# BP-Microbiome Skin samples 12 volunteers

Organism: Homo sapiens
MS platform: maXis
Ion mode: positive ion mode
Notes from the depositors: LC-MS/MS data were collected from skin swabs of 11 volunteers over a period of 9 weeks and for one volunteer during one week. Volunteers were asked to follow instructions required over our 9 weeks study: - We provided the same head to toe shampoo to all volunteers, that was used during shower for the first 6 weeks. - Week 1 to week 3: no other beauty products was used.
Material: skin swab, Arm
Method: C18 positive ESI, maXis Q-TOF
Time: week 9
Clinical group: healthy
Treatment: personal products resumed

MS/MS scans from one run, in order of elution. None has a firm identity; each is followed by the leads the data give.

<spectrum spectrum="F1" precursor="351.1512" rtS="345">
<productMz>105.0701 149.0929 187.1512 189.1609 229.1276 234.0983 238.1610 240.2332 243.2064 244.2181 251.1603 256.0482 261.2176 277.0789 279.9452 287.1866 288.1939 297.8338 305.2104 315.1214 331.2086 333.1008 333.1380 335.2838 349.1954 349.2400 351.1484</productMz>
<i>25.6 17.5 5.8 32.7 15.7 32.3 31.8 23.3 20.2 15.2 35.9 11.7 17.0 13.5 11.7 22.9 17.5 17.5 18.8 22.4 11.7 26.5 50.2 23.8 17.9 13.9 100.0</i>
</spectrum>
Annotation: Neutral losses: H2O to 333.1380. Fragments with one fitting formula: 105.0701 C8H9+. Ranked ion formulas (unconfirmed): C12H23N4O8+ (score 0.38, explains 39%).

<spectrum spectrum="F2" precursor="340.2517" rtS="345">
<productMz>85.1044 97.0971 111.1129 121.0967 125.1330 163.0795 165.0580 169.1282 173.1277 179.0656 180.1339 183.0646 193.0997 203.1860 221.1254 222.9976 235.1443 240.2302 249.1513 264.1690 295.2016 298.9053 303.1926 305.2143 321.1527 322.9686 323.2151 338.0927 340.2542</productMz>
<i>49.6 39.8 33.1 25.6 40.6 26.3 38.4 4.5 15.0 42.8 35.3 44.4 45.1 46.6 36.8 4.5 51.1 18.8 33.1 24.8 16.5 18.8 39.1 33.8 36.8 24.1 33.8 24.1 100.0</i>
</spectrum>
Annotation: Neutral losses: H2O + NH3 to 305.2143. Fragments with one fitting formula: 125.1330 C9H17+.

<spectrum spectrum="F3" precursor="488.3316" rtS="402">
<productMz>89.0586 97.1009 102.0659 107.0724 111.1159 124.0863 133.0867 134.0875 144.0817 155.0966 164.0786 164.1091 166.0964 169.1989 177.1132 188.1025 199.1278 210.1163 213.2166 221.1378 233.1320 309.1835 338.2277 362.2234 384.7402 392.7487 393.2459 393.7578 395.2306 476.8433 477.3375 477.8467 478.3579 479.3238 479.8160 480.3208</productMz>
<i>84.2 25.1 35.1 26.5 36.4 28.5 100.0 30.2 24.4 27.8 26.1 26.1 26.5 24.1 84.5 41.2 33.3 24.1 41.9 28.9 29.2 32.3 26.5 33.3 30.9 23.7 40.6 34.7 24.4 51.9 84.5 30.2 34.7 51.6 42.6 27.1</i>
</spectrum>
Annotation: Fragments with one fitting formula: 144.0817 C10H10N+, 111.1159 C8H15+, 97.1009 C7H13+, 89.0586 C4H9O2+. Commonly read as 89.0586 (polyethylene glycol unit), though other structures fit.

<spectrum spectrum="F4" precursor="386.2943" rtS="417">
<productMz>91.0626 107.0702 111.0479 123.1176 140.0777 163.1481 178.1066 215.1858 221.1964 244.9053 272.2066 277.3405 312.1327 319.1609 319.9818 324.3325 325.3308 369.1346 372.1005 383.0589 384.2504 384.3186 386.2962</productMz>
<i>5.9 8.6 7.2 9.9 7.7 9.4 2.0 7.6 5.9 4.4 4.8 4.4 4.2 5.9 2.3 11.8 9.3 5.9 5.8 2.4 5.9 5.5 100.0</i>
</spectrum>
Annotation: Fragments with one fitting formula: 163.1481 C12H19+, 123.1176 C9H15+, 107.0702 C4H11O3+.

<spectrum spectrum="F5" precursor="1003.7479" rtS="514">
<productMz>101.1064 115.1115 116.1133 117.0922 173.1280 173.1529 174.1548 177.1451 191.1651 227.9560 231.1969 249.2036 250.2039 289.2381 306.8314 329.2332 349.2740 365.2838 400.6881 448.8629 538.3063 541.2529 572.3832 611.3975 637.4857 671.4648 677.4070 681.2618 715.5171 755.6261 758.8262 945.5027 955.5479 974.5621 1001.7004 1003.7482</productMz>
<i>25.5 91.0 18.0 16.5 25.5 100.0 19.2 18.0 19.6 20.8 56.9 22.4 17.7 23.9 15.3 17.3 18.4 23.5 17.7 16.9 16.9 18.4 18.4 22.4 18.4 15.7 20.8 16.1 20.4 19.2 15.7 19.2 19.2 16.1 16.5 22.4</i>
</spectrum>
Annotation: Fragments with one fitting formula: 117.0922 C6H13O2+, 101.1064 C5H13N2+.
